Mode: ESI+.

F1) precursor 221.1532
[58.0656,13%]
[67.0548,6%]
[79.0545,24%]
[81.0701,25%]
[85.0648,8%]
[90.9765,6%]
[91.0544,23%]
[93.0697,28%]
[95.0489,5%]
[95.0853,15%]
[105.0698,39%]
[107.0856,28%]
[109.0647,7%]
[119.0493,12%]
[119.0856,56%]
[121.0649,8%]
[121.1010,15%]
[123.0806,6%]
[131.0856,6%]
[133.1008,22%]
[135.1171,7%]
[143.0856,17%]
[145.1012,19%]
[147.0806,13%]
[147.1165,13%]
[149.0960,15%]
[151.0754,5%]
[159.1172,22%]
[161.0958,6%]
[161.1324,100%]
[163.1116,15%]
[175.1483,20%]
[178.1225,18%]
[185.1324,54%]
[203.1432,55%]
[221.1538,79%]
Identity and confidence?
Likely formula C14H20O2 ([M+H]+, ion C14H21O2+). Estimated probability 0.83. Retention time: 5.3 min.
Peaks:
  221.1538 C14H21O2+ (precursor)
  203.1432 C14H19O+
  185.1324 C14H17+
  175.1483 C13H19+
  163.1116 C11H15O+
  161.1324 C12H17+
  161.0958 C11H13O+
  159.1172 C12H15+
  151.0754 C9H11O2+
  149.0960 C10H13O+
  147.1165 C11H15+
  147.0806 C10H11O+
  145.1012 C11H13+
  143.0856 C11H11+
  135.1171 C10H15+
  133.1008 C10H13+
  131.0856 C10H11+
  123.0806 C8H11O+
  121.1010 C9H13+
  121.0649 C8H9O+
  119.0856 C9H11+
  119.0493 C8H7O+
  109.0647 C7H9O+
  107.0856 C8H11+
  105.0698 C8H9+
  95.0853 C7H11+
  95.0489 C6H7O+
  93.0697 C7H9+
  91.0544 C7H7+
  85.0648 C5H9O+
  81.0701 C6H9+
  79.0545 C6H7+
  67.0548 C5H7+

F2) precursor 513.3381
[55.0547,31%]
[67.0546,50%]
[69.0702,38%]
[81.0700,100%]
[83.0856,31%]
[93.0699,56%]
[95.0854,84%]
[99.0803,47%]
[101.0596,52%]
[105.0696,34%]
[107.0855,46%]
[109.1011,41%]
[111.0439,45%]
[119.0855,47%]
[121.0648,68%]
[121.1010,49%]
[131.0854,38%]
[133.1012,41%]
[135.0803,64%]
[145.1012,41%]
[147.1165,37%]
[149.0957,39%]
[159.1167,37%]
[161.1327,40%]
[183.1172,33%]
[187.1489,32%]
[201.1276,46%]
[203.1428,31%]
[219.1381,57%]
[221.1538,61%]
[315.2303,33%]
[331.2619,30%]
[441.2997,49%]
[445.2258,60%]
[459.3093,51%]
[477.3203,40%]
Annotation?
By mass alone: 161.1327 C12H17+, 159.1167 C12H15+, 147.1165 C11H15+, 145.1012 C11H13+, 133.1012 C10H13+, 131.0854 C10H11+, 121.1010 C9H13+, 121.0648 C8H9O+, 119.0855 C9H11+, 109.1011 C8H13+, 107.0855 C8H11+, 105.0696 C8H9+, 95.0854 C7H11+, 93.0699 C7H9+, 83.0856 C6H11+, 81.0700 C6H9+, 69.0702 C5H9+, 67.0546 C5H7+, 55.0547 C4H7+. Tentative formulas, best first: C26H50NaO8+, score 0.24. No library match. Retention time: 5.5 min.

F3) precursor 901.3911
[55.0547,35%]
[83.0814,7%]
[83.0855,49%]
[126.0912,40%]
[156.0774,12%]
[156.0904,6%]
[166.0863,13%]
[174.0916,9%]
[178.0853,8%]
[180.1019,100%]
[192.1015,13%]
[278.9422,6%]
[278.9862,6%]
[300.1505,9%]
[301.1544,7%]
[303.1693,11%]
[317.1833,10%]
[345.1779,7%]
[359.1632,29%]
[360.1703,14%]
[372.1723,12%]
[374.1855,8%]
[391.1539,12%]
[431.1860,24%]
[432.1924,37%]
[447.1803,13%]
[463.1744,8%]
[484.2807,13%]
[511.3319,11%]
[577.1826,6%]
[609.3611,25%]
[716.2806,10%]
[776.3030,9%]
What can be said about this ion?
By mass alone: 83.0855 C6H11+, 55.0547 C4H7+. No confident formula. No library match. Retention time: 5.4 min.

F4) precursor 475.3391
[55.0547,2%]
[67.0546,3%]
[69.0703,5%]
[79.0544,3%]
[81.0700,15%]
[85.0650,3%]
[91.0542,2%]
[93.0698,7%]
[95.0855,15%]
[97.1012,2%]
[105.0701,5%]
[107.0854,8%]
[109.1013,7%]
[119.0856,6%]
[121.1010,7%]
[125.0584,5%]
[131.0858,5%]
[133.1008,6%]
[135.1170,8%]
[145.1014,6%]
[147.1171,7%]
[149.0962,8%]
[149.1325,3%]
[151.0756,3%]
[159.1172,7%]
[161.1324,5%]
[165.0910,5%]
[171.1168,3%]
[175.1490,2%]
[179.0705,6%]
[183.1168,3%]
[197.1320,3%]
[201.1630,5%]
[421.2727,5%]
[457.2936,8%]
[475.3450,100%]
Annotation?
By mass alone: 171.1168 C13H15+, 161.1324 C12H17+, 159.1172 C12H15+, 149.1325 C11H17+, 149.0962 C10H13O+, 147.1171 C11H15+, 145.1014 C11H13+, 135.1170 C10H15+, 133.1008 C10H13+, 131.0858 C10H11+, 121.1010 C9H13+, 119.0856 C9H11+, 109.1013 C8H13+, 107.0854 C8H11+, 105.0701 C8H9+, 97.1012 C7H13+, 95.0855 C7H11+, 93.0698 C7H9+, 91.0542 C7H7+, 85.0650 C5H9O+, 81.0700 C6H9+, 79.0544 C6H7+, 69.0703 C5H9+, 67.0546 C5H7+, 55.0547 C4H7+. Possible markers: 91.0542 (benzyl or tropylium). No confident formula. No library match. Retention time: 5.4 min.

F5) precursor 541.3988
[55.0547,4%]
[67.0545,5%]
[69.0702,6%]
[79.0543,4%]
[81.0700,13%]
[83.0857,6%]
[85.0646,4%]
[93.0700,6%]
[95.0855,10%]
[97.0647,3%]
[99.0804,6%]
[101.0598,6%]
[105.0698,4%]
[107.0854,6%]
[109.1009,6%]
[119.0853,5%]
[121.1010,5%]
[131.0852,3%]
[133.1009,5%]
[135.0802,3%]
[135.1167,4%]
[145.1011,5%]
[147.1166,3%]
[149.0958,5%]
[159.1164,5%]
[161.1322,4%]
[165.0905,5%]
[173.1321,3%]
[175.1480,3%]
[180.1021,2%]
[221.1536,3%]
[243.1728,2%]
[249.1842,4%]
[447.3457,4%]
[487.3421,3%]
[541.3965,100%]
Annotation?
Likely formula C31H54N2O4 ([M+Na]+, ion C31H54N2NaO4+). Another ion of the same compound would help confirm this. Estimated probability 0.86. Retention time: 5.4 min.
Peaks:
  541.3965 C31H54N2NaO4+ (precursor)
  249.1842 C16H25O2+
  243.1728 C15H24NaO+
  221.1536 C14H21O2+
  180.1021 C10H14NO2+
  175.1480 C13H19+
  173.1321 C13H17+
  165.0905 C10H13O2+
  161.1322 C12H17+
  159.1164 C12H15+
  149.0958 C10H13O+
  147.1166 C11H15+
  145.1011 C11H13+
  135.1167 C10H15+
  135.0802 C9H11O+
  133.1009 C10H13+
  131.0852 C10H11+
  121.1010 C9H13+
  119.0853 C9H11+
  109.1009 C8H13+
  107.0854 C8H11+
  105.0698 C8H9+
  101.0598 C5H9O2+
  99.0804 C6H11O+
  97.0647 C6H9O+
  95.0855 C7H11+
  93.0700 C7H9+
  85.0646 C5H9O+
  83.0857 C6H11+
  81.0700 C6H9+
  79.0543 C6H7+
  69.0702 C5H9+
  67.0545 C5H7+
  55.0547 C4H7+

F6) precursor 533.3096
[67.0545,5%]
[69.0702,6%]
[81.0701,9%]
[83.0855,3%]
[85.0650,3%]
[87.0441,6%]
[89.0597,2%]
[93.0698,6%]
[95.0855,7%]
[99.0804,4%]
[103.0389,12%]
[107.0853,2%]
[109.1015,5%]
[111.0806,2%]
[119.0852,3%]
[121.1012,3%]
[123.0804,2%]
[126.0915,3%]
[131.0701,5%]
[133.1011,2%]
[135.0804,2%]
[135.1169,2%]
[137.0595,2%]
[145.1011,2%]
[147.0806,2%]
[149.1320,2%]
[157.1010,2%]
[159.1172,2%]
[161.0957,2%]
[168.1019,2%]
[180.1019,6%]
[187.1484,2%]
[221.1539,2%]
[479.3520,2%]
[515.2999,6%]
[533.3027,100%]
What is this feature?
Precursor loses H2O to 515.2999. By mass alone: 159.1172 C12H15+, 157.1010 C12H13+, 149.1320 C11H17+, 145.1011 C11H13+, 135.1169 C10H15+, 133.1011 C10H13+, 126.0915 C7H12NO+, 123.0804 C8H11O+, 121.1012 C9H13+, 119.0852 C9H11+, 111.0806 C7H11O+, 109.1015 C8H13+, 107.0853 C8H11+, 103.0389 C4H7O3+, 99.0804 C6H11O+, 95.0855 C7H11+, 93.0698 C7H9+, 89.0597 C4H9O2+, 87.0441 C4H7O2+, 85.0650 C5H9O+, 83.0855 C6H11+, 81.0701 C6H9+, 69.0702 C5H9+, 67.0545 C5H7+. Possible markers: 89.0597 (polyethylene glycol unit). No confident formula. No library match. Retention time: 5.3 min.

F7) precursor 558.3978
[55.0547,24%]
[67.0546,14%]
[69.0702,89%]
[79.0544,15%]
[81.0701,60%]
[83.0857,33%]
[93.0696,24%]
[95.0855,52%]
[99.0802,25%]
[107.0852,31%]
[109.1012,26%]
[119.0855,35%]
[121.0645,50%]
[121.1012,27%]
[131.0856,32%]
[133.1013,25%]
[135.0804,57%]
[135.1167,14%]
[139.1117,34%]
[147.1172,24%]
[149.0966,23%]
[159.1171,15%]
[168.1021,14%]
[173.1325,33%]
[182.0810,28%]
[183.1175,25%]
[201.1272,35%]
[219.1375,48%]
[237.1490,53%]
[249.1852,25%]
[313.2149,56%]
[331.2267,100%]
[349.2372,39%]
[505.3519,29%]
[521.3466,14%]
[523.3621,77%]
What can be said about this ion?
Precursor loses H2O + NH3 to 523.3621. Tentative formulas, best first: C34H56NO3S+, score 0.69. The first would be C34H55NO3S as [M+H]+. Under C34H56NO3S+: main product ions: 523.3621 C34H51O2S+, 505.3519 C34H49OS+, 331.2267 C21H31O3+, 313.2149 C21H29O2+, 249.1852 C16H25O2+, 237.1490 C14H21O3+, 219.1375 C14H19O2+, 201.1272 C14H17O+, 183.1175 C14H15+, 182.0810 C9H12NO3+, 173.1325 C13H17+, 168.1021 C9H14NO2+, 159.1171 C12H15+, 149.0966 C10H13O+, 147.1172 C11H15+, 139.1117 C9H15O+, 135.1167 C10H15+, 135.0804 C9H11O+, 133.1013 C10H13+, 131.0856 C10H11+, 121.1012 C9H13+, 121.0645 C8H9O+, 119.0855 C9H11+, 109.1012 C8H13+, 107.0852 C8H11+, 99.0802 C6H11O+, 95.0855 C7H11+, 93.0696 C7H9+, 83.0857 C6H11+, 81.0701 C6H9+, 79.0544 C6H7+, 69.0702 C5H9+, 67.0546 C5H7+, 55.0547 C4H7+. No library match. Retention time: 5.4 min.

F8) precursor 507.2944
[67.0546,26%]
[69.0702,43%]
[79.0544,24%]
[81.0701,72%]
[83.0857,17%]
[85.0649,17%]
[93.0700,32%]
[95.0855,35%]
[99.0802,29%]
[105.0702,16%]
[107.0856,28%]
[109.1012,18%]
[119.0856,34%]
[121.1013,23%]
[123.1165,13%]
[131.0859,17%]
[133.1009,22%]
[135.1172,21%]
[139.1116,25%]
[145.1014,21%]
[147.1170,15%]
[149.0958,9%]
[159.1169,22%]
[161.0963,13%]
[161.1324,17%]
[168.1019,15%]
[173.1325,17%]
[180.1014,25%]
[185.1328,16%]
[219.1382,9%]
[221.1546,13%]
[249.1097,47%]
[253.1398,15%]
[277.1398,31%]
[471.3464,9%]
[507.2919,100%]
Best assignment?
By mass alone: 173.1325 C13H17+, 161.1324 C12H17+, 159.1169 C12H15+, 147.1170 C11H15+, 145.1014 C11H13+, 135.1172 C10H15+, 133.1009 C10H13+, 131.0859 C10H11+, 123.1165 C9H15+, 121.1013 C9H13+, 119.0856 C9H11+, 109.1012 C8H13+, 107.0856 C8H11+, 105.0702 C8H9+, 95.0855 C7H11+, 93.0700 C7H9+, 85.0649 C5H9O+, 83.0857 C6H11+, 81.0701 C6H9+, 79.0544 C6H7+, 69.0702 C5H9+, 67.0546 C5H7+. No confident formula. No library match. Retention time: 5.3 min.

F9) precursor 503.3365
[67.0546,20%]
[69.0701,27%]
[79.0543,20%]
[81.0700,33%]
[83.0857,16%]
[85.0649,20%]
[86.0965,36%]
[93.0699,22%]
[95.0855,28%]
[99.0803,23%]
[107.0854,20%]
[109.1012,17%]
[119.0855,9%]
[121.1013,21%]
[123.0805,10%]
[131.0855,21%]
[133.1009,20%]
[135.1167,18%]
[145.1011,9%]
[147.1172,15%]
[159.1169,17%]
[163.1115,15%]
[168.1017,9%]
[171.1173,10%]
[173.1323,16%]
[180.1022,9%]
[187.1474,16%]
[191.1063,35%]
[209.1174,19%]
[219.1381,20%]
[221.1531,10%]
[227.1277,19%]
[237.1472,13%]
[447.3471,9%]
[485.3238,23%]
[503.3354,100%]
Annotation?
By mass alone: 173.1323 C13H17+, 171.1173 C13H15+, 159.1169 C12H15+, 147.1172 C11H15+, 145.1011 C11H13+, 135.1167 C10H15+, 133.1009 C10H13+, 131.0855 C10H11+, 123.0805 C8H11O+, 121.1013 C9H13+, 119.0855 C9H11+, 109.1012 C8H13+, 107.0854 C8H11+, 95.0855 C7H11+, 93.0699 C7H9+, 86.0965 C5H12N+, 85.0649 C5H9O+, 83.0857 C6H11+, 81.0700 C6H9+, 79.0543 C6H7+, 69.0701 C5H9+, 67.0546 C5H7+. Possible markers: 86.0965 (leucine or isoleucine immonium). No confident formula. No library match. Retention time: 5.3 min.

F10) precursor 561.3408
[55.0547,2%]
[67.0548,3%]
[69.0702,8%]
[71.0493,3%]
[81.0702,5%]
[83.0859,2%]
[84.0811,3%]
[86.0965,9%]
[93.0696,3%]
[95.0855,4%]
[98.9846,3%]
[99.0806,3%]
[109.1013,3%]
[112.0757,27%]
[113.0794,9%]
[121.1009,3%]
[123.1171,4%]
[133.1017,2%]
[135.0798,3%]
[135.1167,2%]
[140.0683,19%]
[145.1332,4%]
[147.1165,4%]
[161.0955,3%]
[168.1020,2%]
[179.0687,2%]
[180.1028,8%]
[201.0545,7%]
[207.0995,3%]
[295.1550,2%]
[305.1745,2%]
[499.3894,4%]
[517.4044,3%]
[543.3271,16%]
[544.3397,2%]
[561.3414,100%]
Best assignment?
By mass alone: 147.1165 C11H15+, 135.1167 C10H15+, 133.1017 C10H13+, 123.1171 C9H15+, 121.1009 C9H13+, 112.0757 C6H10NO+, 109.1013 C8H13+, 99.0806 C6H11O+, 95.0855 C7H11+, 93.0696 C7H9+, 86.0965 C5H12N+, 84.0811 C5H10N+, 83.0859 C6H11+, 81.0702 C6H9+, 71.0493 C4H7O+, 69.0702 C5H9+, 67.0548 C5H7+, 55.0547 C4H7+. Possible markers: 86.0965 (leucine or isoleucine immonium). No confident formula. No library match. Retention time: 5.3 min.

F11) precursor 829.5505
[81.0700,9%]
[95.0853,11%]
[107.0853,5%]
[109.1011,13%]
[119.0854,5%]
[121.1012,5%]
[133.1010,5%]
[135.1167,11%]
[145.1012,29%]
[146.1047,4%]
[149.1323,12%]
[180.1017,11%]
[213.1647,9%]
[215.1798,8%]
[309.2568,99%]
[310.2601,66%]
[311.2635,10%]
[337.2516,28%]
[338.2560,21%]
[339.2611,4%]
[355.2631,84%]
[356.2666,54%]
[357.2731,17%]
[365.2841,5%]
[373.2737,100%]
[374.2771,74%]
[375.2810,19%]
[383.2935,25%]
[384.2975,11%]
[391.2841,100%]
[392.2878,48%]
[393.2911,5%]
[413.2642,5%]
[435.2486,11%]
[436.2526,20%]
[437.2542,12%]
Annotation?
By mass alone: 149.1323 C11H17+, 145.1012 C11H13+, 135.1167 C10H15+, 121.1012 C9H13+, 119.0854 C9H11+, 109.1011 C8H13+, 107.0853 C8H11+, 95.0853 C7H11+, 81.0700 C6H9+. No confident formula. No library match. Retention time: 5.4 min.

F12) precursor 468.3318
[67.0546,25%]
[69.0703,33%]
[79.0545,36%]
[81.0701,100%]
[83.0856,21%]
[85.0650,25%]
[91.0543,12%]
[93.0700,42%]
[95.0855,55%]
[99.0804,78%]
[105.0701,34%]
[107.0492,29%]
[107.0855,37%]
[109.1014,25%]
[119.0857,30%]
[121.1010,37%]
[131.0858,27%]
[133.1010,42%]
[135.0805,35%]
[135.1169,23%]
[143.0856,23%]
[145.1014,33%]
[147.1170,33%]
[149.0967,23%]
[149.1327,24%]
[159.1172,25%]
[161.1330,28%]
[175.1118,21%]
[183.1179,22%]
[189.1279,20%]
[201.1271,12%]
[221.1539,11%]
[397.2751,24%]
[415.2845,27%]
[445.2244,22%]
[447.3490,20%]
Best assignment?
Likely formula C26H42O6 ([M+NH4]+, ion C26H46NO6+). Estimated probability 0.85. Retention time: 5.5 min.
Peaks:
  415.2845 C26H39O4+
  397.2751 C26H37O3+
  221.1539 C14H21O2+
  201.1271 C14H17O+
  189.1279 C13H17O+
  175.1118 C12H15O+
  161.1330 C12H17+
  159.1172 C12H15+
  149.1327 C11H17+
  149.0967 C10H13O+
  147.1170 C11H15+
  145.1014 C11H13+
  143.0856 C11H11+
  135.1169 C10H15+
  135.0805 C9H11O+
  133.1010 C10H13+
  131.0858 C10H11+
  121.1010 C9H13+
  119.0857 C9H11+
  109.1014 C8H13+
  107.0855 C8H11+
  107.0492 C7H7O+
  105.0701 C8H9+
  99.0804 C6H11O+
  95.0855 C7H11+
  93.0700 C7H9+
  91.0543 C7H7+
  85.0650 C5H9O+
  83.0856 C6H11+
  81.0701 C6H9+
  79.0545 C6H7+
  69.0703 C5H9+
  67.0546 C5H7+

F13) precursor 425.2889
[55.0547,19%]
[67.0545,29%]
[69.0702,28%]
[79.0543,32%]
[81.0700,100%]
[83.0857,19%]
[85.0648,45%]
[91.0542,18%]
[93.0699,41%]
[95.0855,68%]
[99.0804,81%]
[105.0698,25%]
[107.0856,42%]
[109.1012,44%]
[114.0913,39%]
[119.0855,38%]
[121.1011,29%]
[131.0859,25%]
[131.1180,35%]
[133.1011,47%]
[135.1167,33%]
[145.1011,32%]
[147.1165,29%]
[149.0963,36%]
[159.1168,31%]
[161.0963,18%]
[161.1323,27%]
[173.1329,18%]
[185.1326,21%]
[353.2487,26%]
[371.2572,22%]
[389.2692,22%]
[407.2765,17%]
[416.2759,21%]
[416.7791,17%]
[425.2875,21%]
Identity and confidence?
Likely formula C24H40O6 ([M+H]+, ion C24H41O6+). Estimated probability 0.76. Retention time: 5.2 min.
Structure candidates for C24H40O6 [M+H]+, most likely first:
  muqubilone, CC(=O)CCCC(C)(C)C(=O)CCC(C)=CCCC1(C)CCC(C(C)C(=O)O)OO1 (23%)
  CCC1C(CCCCCCC2(C)CC(C)(CC(=O)O)OO2)C2C(O)C(O)C=C(C)C12 (4%)
  something else (73%)
Peaks:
  425.2875 C24H41O6+ (precursor)
  389.2692 C24H37O4+
  371.2572 C24H35O3+
  353.2487 C24H33O2+
  185.1326 C14H17+
  173.1329 C13H17+
  161.1323 C12H17+
  161.0963 C11H13O+
  159.1168 C12H15+
  149.0963 C10H13O+
  147.1165 C11H15+
  145.1011 C11H13+
  135.1167 C10H15+
  133.1011 C10H13+
  131.0859 C10H11+
  121.1011 C9H13+
  119.0855 C9H11+
  109.1012 C8H13+
  107.0856 C8H11+
  105.0698 C8H9+
  99.0804 C6H11O+
  95.0855 C7H11+
  93.0699 C7H9+
  91.0542 C7H7+
  85.0648 C5H9O+
  83.0857 C6H11+
  81.0700 C6H9+
  79.0543 C6H7+
  69.0702 C5H9+
  67.0545 C5H7+
  55.0547 C4H7+

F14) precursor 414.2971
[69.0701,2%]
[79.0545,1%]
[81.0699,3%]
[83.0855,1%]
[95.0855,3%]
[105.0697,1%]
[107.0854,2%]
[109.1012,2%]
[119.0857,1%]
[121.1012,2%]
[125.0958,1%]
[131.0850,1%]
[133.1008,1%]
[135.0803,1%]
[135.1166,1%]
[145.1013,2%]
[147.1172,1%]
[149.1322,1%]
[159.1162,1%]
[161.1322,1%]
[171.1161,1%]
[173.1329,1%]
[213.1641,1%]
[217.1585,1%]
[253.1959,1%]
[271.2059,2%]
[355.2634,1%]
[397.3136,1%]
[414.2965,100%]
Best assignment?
By mass alone: 173.1329 C13H17+, 171.1161 C13H15+, 161.1322 C12H17+, 159.1162 C12H15+, 149.1322 C11H17+, 147.1172 C11H15+, 145.1013 C11H13+, 135.1166 C10H15+, 133.1008 C10H13+, 131.0850 C10H11+, 121.1012 C9H13+, 119.0857 C9H11+, 109.1012 C8H13+, 107.0854 C8H11+, 105.0697 C8H9+, 95.0855 C7H11+, 83.0855 C6H11+, 81.0699 C6H9+, 79.0545 C6H7+, 69.0701 C5H9+. Tentative formulas, best first: C19H45NO6P+, score 0.37. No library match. Retention time: 5.2 min.

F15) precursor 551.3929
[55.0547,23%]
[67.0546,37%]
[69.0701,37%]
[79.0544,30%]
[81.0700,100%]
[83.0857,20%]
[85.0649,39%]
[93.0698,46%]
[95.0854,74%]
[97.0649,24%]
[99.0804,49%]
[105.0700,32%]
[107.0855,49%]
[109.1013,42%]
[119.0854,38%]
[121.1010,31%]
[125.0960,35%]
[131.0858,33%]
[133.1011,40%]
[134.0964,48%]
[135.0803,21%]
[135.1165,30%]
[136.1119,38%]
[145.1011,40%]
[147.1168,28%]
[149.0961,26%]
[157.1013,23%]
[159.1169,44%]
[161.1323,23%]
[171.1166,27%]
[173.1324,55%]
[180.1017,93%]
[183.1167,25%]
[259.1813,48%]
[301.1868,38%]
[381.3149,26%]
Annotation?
By mass alone: 173.1324 C13H17+, 171.1166 C13H15+, 161.1323 C12H17+, 159.1169 C12H15+, 157.1013 C12H13+, 149.0961 C10H13O+, 147.1168 C11H15+, 145.1011 C11H13+, 136.1119 C9H14N+, 135.1165 C10H15+, 134.0964 C9H12N+, 133.1011 C10H13+, 131.0858 C10H11+, 121.1010 C9H13+, 119.0854 C9H11+, 109.1013 C8H13+, 107.0855 C8H11+, 105.0700 C8H9+, 99.0804 C6H11O+, 97.0649 C6H9O+, 95.0854 C7H11+, 93.0698 C7H9+, 85.0649 C5H9O+, 83.0857 C6H11+, 81.0700 C6H9+, 79.0544 C6H7+, 69.0701 C5H9+, 67.0546 C5H7+, 55.0547 C4H7+. No confident formula. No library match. Retention time: 5.3 min.

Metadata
Source: Homo sapiens
MS platform: Q Exactive
Method: C18 RP UHPLC positive, Q Exactive
Treatment: stored dry (no buffer)
Material: stool
Dataset: Neurogerm Core buffer-stored samples.
